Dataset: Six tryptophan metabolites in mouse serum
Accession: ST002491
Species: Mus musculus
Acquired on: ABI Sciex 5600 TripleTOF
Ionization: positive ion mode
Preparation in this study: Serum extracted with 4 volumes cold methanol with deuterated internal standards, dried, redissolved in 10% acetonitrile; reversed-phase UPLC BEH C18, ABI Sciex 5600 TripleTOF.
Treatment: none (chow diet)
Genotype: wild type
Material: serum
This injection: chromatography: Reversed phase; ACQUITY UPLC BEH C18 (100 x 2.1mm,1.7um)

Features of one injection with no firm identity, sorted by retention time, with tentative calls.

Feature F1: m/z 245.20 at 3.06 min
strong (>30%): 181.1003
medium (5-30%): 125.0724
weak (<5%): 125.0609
Reads as inorganic or metal-containing ion. This scan alone may not settle the call. Confidence 0.78.

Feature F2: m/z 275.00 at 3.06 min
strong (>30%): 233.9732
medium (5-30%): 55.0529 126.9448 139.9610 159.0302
Reads as inorganic or metal-containing ion. This scan alone may not settle the call. Confidence 0.78.

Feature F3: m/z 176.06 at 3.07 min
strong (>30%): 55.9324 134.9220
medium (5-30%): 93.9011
Reads as inorganic or metal-containing ion. This scan alone may not settle the call. Confidence 0.78.

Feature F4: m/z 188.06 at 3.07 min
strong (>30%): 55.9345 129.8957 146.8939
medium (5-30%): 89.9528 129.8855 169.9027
Reads as inorganic or metal-containing ion. Confidence 0.80.

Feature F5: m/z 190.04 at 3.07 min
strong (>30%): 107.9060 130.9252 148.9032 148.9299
Reads as inorganic or metal-containing ion. This scan alone may not settle the call. Confidence 0.78.

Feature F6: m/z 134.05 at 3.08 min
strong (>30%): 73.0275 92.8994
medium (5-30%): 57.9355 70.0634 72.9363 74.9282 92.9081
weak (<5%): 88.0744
Reads as inorganic or metal-containing ion. Confidence 0.80.

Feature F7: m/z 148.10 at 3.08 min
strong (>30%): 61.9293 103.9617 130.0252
Reads as inorganic or metal-containing ion. This scan alone may not settle the call. Confidence 0.78.

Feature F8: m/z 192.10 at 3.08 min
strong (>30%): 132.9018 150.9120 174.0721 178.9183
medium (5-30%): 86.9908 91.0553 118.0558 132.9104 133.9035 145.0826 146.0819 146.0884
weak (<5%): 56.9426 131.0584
Reads as inorganic or metal-containing ion. This scan alone may not settle the call. Confidence 0.78.

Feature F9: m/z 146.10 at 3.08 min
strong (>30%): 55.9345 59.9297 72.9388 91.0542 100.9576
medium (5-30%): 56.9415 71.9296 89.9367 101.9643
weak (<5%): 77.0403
Reads as inorganic or metal-containing ion. Confidence 0.80.

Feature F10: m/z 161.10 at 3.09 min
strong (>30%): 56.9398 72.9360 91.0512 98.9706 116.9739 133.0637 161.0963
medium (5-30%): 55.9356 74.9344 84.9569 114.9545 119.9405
Reads as inorganic or metal-containing ion. This scan alone may not settle the call. Confidence 0.78.

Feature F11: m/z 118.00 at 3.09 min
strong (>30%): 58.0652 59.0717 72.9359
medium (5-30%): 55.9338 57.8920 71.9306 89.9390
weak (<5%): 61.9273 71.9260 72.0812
Reads as inorganic or metal-containing ion. This scan alone may not settle the call. Confidence 0.78.

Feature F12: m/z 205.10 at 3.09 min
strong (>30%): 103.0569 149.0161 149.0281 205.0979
Reads as inorganic or metal-containing ion. This scan alone may not settle the call. Confidence 0.78.

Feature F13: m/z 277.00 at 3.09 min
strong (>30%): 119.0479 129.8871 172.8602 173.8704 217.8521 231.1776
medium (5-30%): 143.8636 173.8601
Reads as inorganic or metal-containing ion. This scan alone may not settle the call. Confidence 0.78.

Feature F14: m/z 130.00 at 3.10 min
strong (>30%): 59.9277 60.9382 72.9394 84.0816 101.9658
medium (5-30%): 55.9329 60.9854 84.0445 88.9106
Reads as inorganic or metal-containing ion. This scan alone may not settle the call. Confidence 0.78.

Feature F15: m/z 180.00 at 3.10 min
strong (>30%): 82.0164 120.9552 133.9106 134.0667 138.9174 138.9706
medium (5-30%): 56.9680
Reads as inorganic or metal-containing ion. This scan alone may not settle the call. Confidence 0.78.
